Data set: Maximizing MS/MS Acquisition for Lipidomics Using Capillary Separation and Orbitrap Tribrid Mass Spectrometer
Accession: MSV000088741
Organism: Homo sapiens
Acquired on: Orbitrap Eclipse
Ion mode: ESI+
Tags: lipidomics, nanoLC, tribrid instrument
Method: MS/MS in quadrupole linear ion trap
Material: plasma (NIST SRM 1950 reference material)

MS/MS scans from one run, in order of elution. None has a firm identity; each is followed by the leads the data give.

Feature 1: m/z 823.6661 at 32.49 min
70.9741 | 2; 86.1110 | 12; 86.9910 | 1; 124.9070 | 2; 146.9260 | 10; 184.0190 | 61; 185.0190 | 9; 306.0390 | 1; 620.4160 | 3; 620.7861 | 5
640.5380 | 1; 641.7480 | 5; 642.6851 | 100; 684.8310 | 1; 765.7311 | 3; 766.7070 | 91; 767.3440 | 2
The ion is C46H93N2NaO6P+. This scan alone may not settle the call.

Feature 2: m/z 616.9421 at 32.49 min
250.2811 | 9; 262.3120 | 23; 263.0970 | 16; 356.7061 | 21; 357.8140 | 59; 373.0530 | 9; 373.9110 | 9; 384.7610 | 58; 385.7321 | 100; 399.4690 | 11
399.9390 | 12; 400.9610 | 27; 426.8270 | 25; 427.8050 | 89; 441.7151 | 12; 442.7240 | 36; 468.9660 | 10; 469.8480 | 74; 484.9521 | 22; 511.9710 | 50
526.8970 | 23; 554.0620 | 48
Likely inorganic or metal-containing ion. Confidence 0.65.

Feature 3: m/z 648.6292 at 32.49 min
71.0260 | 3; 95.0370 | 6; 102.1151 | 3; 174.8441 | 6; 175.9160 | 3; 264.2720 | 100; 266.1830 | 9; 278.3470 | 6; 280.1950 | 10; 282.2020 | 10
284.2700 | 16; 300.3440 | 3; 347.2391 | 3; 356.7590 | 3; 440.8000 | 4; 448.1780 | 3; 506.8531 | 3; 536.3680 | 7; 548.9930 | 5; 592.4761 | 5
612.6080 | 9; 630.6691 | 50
Ion formula probably C42H82NO3+. Some main peaks are unassigned, so the spectrum may be mixed.

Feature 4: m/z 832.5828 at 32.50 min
81.0060 | 1; 86.0740 | 14; 91.0731 | 1; 121.0480 | 1; 125.1360 | 1; 147.0670 | 20 "C9H9NO+•"; 163.8500 | 1; 167.0140 | 1; 184.0630 | 89; 185.1430 | 3
239.0361 | 2; 298.9940 | 4; 341.1900 | 3; 355.0001 | 5; 429.1470 | 1; 489.2420 | 3; 627.6141 | 10; 649.5670 | 100 "C41H78O3P+"; 772.7911 | 1; 773.5690 | 36
774.1650 | 1; 789.6750 | 2
Ion C46H84NNaO8P+, likely [M+Na]+ of C46H84NO8P; structure open. Class: Glycerophospholipids. This scan alone may not settle the call. Confidence 0.90.

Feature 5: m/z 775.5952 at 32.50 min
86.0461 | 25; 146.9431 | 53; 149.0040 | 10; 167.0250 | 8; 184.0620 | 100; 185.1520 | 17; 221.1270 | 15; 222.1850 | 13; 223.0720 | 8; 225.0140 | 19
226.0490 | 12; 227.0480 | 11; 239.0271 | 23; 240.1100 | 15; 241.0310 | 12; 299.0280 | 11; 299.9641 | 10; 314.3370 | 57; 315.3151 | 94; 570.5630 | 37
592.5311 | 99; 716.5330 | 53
A weak lead: PC 34:2, C42H80NO8P, [M+NH4]+.

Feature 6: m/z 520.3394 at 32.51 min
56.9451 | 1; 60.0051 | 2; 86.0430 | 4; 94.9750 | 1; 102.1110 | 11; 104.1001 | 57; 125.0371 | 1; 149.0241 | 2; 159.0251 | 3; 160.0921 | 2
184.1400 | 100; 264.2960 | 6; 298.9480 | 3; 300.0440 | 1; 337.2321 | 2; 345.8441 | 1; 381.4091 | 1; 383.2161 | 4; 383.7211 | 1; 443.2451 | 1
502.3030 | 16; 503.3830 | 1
Ion formula probably C26H51NO7P+. This scan alone may not settle the call. Some main peaks are unassigned, so the spectrum may be mixed.

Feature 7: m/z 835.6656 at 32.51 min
86.0930 | 6; 104.0690 | 1; 124.9070 | 1; 146.8910 | 2; 184.0720 | 100; 185.0540 | 4; 186.1120 | 1; 652.6550 | 3; 653.6780 | 23 "C43H89O3+"; 776.5930 | 1
777.6520 | 13
Ion formula probably C47H93N2NaO6P+. Confidence 0.57.

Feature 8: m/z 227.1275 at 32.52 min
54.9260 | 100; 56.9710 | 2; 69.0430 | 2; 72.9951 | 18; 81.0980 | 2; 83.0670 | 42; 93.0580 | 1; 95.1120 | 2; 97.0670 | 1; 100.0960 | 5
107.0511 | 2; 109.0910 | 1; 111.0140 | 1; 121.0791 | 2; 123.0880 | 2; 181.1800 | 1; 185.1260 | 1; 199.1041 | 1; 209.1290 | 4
The ion is C12H19O4+. This scan alone may not settle the call. Some main peaks are unassigned, so the spectrum may be mixed.

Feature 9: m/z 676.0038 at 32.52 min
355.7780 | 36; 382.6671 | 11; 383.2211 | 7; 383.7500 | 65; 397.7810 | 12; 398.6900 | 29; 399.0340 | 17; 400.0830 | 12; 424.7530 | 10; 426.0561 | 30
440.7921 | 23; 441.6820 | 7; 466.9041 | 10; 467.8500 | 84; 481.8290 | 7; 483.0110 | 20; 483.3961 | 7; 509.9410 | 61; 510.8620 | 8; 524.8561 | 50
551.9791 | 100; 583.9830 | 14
Likely inorganic or metal-containing ion. Confidence 0.65.

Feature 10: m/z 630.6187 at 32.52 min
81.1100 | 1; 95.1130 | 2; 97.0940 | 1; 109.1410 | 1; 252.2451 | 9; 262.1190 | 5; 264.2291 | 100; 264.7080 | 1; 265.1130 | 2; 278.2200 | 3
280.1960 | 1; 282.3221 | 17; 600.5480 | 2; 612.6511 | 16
The ion is C42H80NO2+. This scan alone may not settle the call. Some main peaks are unassigned, so the spectrum may be mixed.

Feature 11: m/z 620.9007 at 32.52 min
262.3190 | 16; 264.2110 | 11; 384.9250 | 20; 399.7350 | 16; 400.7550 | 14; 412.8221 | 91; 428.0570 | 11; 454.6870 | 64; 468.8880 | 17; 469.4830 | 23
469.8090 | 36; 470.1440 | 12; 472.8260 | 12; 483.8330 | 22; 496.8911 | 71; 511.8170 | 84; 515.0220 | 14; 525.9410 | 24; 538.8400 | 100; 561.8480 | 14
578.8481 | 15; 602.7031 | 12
Likely inorganic or metal-containing ion. Confidence 0.65.

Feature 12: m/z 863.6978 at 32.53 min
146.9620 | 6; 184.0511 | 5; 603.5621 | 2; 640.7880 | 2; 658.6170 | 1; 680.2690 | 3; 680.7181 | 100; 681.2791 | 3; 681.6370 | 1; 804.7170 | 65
Ion C49H97N2NaO6P+, likely [M+Na]+ of C49H97N2O6P; structure open. This scan alone may not settle the call. Confidence 0.76.

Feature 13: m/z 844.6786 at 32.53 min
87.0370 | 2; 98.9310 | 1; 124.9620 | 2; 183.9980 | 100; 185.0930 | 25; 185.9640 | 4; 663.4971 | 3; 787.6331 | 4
Ion formula probably C48H95NO8P+. Some main peaks are unassigned, so the spectrum may be mixed.

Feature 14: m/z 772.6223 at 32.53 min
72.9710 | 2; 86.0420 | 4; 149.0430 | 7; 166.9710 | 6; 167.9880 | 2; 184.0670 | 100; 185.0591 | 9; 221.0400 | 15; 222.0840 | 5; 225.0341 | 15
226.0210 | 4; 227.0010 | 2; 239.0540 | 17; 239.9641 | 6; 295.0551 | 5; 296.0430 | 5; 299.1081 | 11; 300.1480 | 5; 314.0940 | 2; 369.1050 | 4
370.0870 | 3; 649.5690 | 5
Ion formula probably C44H87NO7P+. Some main peaks are unassigned, so the spectrum may be mixed.

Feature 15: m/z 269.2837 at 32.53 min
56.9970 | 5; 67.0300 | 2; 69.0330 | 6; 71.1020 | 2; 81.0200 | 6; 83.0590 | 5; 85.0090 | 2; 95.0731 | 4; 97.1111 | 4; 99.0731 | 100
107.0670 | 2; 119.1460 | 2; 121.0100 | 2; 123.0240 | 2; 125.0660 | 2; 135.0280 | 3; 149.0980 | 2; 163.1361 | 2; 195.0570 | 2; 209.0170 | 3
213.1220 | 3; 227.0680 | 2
Formula: undetermined. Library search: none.

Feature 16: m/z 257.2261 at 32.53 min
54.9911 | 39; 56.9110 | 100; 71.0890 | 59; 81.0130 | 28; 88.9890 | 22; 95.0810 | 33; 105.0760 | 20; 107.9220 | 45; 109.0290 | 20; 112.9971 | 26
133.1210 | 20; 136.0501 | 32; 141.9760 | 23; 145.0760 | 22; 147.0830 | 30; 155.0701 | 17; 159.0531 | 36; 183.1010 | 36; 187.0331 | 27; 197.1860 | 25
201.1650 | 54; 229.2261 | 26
Formula: undetermined. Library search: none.

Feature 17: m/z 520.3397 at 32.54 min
81.0451 | 7; 85.0960 | 7; 86.0120 | 6; 95.1090 | 6; 97.1340 | 5; 103.1281 | 7; 184.0381 | 100 "C11H6NO2+"; 185.0100 | 26; 222.9731 | 6; 264.2790 | 8
265.1671 | 5; 266.7050 | 6; 283.1810 | 5; 284.8770 | 5; 298.9810 | 20; 301.1430 | 8; 329.2910 | 4; 384.4190 | 7; 485.3570 | 8; 497.1640 | 6
503.4060 | 20; 503.7720 | 5
Ion formula probably C26H51NO7P+. Confidence 0.54.

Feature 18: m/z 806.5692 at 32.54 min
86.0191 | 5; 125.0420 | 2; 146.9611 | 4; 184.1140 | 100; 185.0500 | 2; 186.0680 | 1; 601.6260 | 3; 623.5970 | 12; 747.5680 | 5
Ion formula probably C46H81NO8P+. Some main peaks are unassigned, so the spectrum may be mixed.

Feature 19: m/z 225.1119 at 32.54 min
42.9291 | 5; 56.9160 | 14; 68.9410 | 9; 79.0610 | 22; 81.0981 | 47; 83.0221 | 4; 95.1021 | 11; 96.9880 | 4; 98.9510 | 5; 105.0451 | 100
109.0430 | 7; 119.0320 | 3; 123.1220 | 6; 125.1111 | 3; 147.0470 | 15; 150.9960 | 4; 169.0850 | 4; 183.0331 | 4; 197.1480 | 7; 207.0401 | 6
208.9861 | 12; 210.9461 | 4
The ion is C12H17O4+. This scan alone may not settle the call.

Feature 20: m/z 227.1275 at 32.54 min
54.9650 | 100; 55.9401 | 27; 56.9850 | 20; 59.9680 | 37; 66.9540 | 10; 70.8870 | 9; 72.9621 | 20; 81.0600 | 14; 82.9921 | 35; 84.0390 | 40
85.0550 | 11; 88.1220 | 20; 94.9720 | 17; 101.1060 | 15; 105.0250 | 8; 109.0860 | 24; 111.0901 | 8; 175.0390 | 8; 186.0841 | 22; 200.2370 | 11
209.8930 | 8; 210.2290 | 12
The ion is C12H19O4+. This scan alone may not settle the call. Some main peaks are unassigned, so the spectrum may be mixed.

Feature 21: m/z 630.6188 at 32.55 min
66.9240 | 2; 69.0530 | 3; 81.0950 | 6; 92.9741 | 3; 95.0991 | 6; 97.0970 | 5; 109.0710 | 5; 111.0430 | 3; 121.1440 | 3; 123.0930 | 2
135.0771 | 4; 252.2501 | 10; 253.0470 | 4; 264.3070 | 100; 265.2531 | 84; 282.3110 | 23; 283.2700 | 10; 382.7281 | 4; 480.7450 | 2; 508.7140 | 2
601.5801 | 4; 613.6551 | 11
The ion is C42H80NO2+. This scan alone may not settle the call. Some main peaks are unassigned, so the spectrum may be mixed.

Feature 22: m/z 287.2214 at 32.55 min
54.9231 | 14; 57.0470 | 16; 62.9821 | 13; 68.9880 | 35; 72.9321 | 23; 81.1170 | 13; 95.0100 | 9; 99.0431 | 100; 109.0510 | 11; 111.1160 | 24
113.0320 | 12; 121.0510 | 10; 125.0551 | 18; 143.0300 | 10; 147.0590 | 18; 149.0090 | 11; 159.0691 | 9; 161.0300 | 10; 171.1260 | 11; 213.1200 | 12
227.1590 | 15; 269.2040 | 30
The ion is C16H31O4+. Some main peaks are unassigned, so the spectrum may be mixed.
